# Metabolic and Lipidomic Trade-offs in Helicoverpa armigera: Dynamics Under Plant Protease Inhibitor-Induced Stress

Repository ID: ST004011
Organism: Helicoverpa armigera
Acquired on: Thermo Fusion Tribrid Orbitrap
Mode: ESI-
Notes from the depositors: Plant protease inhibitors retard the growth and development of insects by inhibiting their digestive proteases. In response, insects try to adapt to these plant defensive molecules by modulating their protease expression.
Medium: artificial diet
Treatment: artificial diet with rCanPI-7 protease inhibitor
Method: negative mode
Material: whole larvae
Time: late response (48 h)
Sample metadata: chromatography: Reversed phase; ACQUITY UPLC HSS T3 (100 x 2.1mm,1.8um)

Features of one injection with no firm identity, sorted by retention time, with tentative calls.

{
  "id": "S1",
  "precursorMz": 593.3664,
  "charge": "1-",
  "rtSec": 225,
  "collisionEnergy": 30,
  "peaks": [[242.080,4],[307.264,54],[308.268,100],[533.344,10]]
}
The ion is C29H55NO9P-. The selected precursor is its M+1 isotope peak.

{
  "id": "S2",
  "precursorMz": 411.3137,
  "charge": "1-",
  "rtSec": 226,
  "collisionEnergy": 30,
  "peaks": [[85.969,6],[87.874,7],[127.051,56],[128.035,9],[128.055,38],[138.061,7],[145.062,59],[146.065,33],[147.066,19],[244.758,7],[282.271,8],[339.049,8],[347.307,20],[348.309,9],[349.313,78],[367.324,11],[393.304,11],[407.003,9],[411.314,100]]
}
Neutral losses: H2O to 393.304, CO2 to 367.324.

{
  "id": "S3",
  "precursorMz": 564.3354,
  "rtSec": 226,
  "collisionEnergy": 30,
  "peaks": [[279.233,100,"C18H31O2-"],[281.250,4,"C18H33O2-"],[282.252,4],[504.309,7,"C25H47NO7P-"]]
}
Ion C27H51NO9P-, likely [M+HCOO]- of C26H50NO7P; structure open. Likely class: Glycerophospholipids. This scan alone may not settle the call. Confidence 0.90.

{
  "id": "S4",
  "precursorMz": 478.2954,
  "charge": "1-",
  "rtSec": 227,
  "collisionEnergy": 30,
  "peaks": [[196.038,5,"C5H11NO5P-"],[281.249,100,"C18H33O2-"]]
}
Tentatively the lipid LPE 18:1 (C23H46NO7P, [M-H]-). Confidence 0.56.

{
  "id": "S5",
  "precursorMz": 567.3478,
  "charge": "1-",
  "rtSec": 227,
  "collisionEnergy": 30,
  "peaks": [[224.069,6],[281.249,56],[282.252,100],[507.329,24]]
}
The ion is C27H53NO9P-. The selected precursor is its M+1 isotope peak.

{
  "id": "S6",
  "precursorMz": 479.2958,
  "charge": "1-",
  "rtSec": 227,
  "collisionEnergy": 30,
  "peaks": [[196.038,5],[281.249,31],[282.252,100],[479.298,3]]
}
The ion is C23H45NO7P-. The selected precursor is its M+1 isotope peak.

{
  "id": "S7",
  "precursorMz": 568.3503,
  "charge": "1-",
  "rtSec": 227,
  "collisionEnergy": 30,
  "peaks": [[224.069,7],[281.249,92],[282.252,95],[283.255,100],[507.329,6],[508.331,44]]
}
Tentatively the lipid LPC 18:1 (C26H52NO7P, [M+HCOO]-). The selected precursor is its M+2 isotope peak. Confidence 0.53.

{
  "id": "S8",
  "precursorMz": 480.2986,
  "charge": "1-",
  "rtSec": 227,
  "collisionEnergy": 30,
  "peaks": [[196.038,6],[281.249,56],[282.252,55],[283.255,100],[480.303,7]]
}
Probably LPE 18:1, C23H46NO7P, as [M-H]-. The selected precursor is its M+2 isotope peak. Confidence 0.88.

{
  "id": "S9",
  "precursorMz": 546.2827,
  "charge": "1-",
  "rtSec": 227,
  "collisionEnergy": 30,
  "peaks": [[196.038,5],[281.249,100,"C18H33O2-"],[478.294,15]]
}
Probably LPE 18:1, C23H46NO7P, as [M-H+HCOONa]-. This ion alone may not settle the call. Confidence 0.85.

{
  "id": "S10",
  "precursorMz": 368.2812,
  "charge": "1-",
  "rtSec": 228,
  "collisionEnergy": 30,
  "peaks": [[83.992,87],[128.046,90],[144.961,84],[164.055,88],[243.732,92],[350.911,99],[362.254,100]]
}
The ion is C21H38NO4-. This scan alone may not settle the call. Some main peaks are unassigned, so the spectrum may be mixed.

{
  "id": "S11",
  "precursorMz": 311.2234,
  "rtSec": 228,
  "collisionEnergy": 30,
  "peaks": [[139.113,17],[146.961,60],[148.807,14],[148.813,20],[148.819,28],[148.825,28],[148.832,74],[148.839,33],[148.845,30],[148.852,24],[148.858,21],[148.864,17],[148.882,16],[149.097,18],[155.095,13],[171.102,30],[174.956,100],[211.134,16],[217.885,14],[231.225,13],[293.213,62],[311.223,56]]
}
Tentative composition C18H31O4-. May be an in-source fragment. Some main peaks are unassigned, so the spectrum may be mixed.

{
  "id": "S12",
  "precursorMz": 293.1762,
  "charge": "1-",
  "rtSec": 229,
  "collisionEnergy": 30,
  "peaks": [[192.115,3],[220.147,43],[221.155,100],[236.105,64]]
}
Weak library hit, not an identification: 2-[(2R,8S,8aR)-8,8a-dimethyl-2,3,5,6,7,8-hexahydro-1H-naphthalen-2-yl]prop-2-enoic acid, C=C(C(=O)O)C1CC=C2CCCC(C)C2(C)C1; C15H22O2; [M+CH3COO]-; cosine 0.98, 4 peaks. Ranked ion formulas (unconfirmed): C17H25O4- (89% of fragment height).

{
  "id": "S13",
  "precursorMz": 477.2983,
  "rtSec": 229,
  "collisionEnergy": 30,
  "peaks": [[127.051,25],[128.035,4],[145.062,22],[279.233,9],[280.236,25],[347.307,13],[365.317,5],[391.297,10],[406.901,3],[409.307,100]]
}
Neutral losses: C3H2O3 to 391.297.

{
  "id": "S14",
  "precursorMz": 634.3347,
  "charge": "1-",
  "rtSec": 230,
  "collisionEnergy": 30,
  "peaks": [[112.985,100,"C2H2NaO4-"],[281.249,5,"C18H33O2-"]]
}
Tentative composition C28H54NNaO11P-. This ion alone may not settle the call. Confidence 0.53.

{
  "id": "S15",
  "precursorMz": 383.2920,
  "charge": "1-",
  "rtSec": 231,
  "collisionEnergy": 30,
  "peaks": [[101.072,5,"C4H9N2O-"],[109.040,4],[127.051,100,"C5H7N2O2-"],[128.035,14,"C5H6NO3-"],[145.062,93,"C5H9N2O3-"],[254.249,24,"C16H32NO-"],[321.291,96,"C20H37N2O-"],[339.301,10,"C20H39N2O2-"],[340.032,3],[341.772,4],[365.282,7,"C21H37N2O3-"],[383.292,58,"precursor"]]
}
[M-H]- of C21H40N2O4; probably Gln-C16:0, CCCCCCCCCCCCCCCC(=O)NC(CCC(N)=O)C(=O)O or a near isomer. Confidence 0.86.
Possible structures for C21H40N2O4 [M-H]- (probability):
0.86 Gln-C16:0, CCCCCCCCCCCCCCCC(=O)NC(CCC(N)=O)C(=O)O
0.14 something else

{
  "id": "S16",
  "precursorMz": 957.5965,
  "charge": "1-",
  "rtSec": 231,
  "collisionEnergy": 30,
  "peaks": [[196.037,5,"C5H11NO5P-"],[205.943,4,"C4H2NO5P2-"],[239.192,5],[254.186,5],[281.249,100,"C18H33O2-"],[444.170,4],[478.294,27],[545.320,4],[627.161,4],[687.677,4,"C45H87N2O2-"]]
}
Tentative composition C46H91N2O14P2-. Likely class: Glycerophospholipids. Confidence 0.83.

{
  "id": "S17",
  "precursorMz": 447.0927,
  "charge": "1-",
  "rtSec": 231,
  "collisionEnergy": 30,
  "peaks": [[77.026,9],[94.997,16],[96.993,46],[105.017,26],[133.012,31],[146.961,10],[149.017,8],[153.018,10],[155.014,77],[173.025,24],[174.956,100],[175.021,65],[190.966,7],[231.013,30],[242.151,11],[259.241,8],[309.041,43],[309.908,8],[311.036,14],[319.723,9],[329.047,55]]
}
Likely inorganic or metal-containing ion. This scan alone may not settle the call. Confidence 0.78.

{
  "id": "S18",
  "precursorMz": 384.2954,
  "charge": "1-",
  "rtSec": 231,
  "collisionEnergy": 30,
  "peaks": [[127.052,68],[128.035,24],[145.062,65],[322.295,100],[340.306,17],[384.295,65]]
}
The ion is C21H39N2O4-. Likely class: Carboxylic acids and derivatives. The selected precursor is its M+1 isotope peak. Confidence 0.98.

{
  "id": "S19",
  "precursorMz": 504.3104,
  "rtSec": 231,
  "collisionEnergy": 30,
  "peaks": [[221.165,3],[307.264,100,"C20H35O2-"],[387.159,3]]
}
Tentatively the lipid LPE 20:2 (C25H48NO7P, [M-H]-). Confidence 0.51.

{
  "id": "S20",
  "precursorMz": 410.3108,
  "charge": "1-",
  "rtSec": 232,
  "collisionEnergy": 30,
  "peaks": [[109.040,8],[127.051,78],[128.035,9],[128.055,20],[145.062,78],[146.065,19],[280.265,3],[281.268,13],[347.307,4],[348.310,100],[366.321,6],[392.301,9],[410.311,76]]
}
The ion is C23H41N2O4-. Likely class: Carboxylic acids and derivatives. The selected precursor is its M+1 isotope peak. Confidence 0.97.

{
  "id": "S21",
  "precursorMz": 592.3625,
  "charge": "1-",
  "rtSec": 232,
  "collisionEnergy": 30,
  "peaks": [[307.264,100,"C20H35O2-"],[532.341,7,"C27H51NO7P-"]]
}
Tentatively the lipid LPC 20:2 (C28H54NO7P, [M+HCOO]-). Confidence 0.56.

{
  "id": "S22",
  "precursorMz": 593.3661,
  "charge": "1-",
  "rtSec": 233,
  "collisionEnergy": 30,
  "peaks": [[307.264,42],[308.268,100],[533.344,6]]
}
The ion is C29H55NO9P-. The selected precursor is its M+1 isotope peak.
